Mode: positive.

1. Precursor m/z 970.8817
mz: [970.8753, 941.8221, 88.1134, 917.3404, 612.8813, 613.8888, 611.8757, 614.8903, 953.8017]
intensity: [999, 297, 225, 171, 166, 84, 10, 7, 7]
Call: Best ion formula, uncertain: C62H116NO6+. A better scan would help confirm this. Elutes at 10.5 min.

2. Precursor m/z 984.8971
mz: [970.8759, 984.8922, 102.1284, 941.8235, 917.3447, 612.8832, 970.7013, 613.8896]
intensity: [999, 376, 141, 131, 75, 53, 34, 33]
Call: Best ion formula, uncertain: C63H118NO6+. Confidence 0.81. Elutes at 10.6 min.

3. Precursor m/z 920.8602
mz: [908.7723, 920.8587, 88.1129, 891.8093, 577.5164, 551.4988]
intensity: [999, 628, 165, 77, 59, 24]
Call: Best ion formula, uncertain: C58H114NO6+. Some main peaks are unassigned, so the spectrum may be mixed. Elutes at 10.6 min.

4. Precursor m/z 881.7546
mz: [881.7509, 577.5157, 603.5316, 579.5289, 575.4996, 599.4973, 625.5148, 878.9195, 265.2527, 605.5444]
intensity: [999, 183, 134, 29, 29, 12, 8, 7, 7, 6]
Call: Assigned ions: 599.4973 C37H68NaO4+, 579.5289 C35H72NaO4+. Best ion formula, uncertain: C55H102NaO6+. Elutes at 10.7 min.

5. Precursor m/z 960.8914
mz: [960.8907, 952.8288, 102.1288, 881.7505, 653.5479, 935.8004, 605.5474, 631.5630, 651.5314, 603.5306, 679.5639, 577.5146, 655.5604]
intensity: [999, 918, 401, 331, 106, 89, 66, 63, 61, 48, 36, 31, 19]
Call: Fragment formulas: 631.5630 C41H75O4+, 605.5474 C39H73O4+. Best ion formula, uncertain: C61H118NO6+. Elutes at 10.7 min.

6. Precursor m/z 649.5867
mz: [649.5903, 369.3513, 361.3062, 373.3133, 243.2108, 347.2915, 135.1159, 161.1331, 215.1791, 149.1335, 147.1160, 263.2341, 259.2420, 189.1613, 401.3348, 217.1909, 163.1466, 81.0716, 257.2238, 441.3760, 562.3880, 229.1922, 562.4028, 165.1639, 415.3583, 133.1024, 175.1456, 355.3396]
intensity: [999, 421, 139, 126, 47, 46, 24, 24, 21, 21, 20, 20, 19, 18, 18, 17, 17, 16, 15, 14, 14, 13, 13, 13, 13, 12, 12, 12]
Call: A weak lead: CE 18:2, C45H76O2, [M+H]+. Confidence 0.56. Elutes at 10.7 min.

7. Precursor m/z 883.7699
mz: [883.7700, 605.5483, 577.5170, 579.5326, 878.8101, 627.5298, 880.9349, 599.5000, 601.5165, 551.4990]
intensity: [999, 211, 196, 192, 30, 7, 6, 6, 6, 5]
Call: Best ion formula, uncertain: C55H104NaO6+. Elutes at 10.9 min.

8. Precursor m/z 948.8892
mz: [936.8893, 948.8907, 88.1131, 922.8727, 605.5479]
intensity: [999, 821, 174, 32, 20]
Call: Ion formula C60H118NO6+; adduct and structure open. Class: Glycerolipids. A better scan would help confirm this. Confidence 0.90. Elutes at 10.9 min.

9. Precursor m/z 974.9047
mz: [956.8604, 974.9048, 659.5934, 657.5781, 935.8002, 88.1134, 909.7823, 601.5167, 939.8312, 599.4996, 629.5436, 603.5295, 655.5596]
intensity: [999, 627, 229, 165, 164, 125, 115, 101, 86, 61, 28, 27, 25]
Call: Best ion formula, uncertain: C62H120NO6+. Some main peaks are unassigned, so the spectrum may be mixed. Elutes at 10.9 min.

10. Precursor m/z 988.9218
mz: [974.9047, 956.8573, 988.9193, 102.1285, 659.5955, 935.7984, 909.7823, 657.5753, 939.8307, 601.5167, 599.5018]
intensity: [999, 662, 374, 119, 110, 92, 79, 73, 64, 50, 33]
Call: Best ion formula, uncertain: C63H122NO6+. Confidence 0.76. Elutes at 10.9 min.

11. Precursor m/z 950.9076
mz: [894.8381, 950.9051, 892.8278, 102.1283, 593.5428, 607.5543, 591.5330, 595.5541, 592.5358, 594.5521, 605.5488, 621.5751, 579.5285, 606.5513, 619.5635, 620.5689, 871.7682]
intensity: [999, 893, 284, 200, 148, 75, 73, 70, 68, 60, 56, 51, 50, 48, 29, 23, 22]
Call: Best ion formula, uncertain: C60H120NO6+. A better scan would help confirm this. Elutes at 11.0 min.

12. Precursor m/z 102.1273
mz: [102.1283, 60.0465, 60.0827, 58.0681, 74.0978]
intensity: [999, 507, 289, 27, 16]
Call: Best ion formula, uncertain: C6H16N+. Possibly formed in the source. Elutes at 11.0 min.

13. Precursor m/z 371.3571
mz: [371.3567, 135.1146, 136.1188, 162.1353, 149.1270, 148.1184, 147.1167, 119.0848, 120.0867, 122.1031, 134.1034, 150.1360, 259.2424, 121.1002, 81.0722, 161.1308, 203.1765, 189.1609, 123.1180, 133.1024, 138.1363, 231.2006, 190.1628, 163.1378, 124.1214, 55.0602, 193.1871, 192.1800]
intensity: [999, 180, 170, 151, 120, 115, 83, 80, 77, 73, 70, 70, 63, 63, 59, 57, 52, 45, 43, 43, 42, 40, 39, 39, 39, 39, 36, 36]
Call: By mass alone: 149.1270 C6H17N2O2+, 147.1167 C11H15+. Elutes at 11.0 min.

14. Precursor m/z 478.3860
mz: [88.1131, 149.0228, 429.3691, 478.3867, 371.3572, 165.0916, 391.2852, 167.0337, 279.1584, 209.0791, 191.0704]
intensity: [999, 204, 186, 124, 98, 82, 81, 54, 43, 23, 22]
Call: Best ion formula, uncertain: C29H52NO4+. A better scan would help confirm this. Confidence 0.78. Elutes at 11.1 min.

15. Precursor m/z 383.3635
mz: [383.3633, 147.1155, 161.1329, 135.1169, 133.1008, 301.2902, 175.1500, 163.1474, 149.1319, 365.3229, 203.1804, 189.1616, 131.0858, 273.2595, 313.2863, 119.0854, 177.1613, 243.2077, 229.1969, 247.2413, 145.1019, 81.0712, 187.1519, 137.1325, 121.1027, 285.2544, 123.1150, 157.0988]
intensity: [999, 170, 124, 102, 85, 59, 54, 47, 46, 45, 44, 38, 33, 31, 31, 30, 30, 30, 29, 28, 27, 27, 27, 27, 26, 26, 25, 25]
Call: Best ion formula, uncertain: C28H47+. Class: Steroids and steroid derivatives. Confidence 0.88. Elutes at 11.1 min.
Structure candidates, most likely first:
Campesterol, CC(C)C(C)CCC(C)C1CCC2C3CC=C4CC(O)CCC4(C)C3CCC12C as [M+H-H2O]+ (0.10)
6alpha-hydroxycampestanol, CC(C)C(C)CCC(C)C1CCC2C3CC(O)C4CC(O)CCC4(C)C3CCC12C as [M+H-2H2O]+ (0.10)
C=C1CCC2(C)C(=CCC3C2CCC2(C)C(C(C)CCCC(C)C)CCC32)C1 as [M+H]+ (0.05)
CC(C)CCCCC(C)C1CCC2C3CC=C4CC(O)CCC4(C)C3CCC12C as [M+H-H2O]+ (in silico) (0.04)
CC(CCCC(C)(C)C)C1CCC2C3CC=C4CC(O)CCC4(C)C3CCC12C as [M+H-H2O]+ (0.04)
not listed (0.67)

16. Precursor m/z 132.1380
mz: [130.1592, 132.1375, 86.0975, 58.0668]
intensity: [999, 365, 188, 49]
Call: Mass differences fit C2H6O to 86.0975. Best ion formula, uncertain: C7H18NO+. A better scan would help confirm this. Some main peaks are unassigned, so the spectrum may be mixed. Elutes at 11.2 min.

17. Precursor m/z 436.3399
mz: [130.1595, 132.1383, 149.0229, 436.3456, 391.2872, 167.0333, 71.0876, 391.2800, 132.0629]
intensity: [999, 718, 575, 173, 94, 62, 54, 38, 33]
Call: Ion formula C26H46NO4+; adduct and structure open. A better scan would help confirm this. Confidence 0.94. Elutes at 11.2 min.

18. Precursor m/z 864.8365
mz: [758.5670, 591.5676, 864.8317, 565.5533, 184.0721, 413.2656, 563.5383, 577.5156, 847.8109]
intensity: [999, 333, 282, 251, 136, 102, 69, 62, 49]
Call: Fragments: 591.5676 C39H75O3+, 565.5533 C37H73O3+. Ion formula C55H110NO5+; adduct and structure open. Elutes at 11.3 min.

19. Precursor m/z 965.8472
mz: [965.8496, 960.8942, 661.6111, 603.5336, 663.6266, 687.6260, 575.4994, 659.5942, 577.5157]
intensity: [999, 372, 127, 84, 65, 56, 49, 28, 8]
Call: Ion formula C61H114NaO6+; adduct and structure open. Class: Glycerolipids. This ion alone may not settle the call. Confidence 0.96. Elutes at 11.4 min.

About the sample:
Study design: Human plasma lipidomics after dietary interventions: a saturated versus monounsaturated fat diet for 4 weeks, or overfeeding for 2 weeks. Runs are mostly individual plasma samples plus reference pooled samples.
This injection: run type: pooled QC
Study: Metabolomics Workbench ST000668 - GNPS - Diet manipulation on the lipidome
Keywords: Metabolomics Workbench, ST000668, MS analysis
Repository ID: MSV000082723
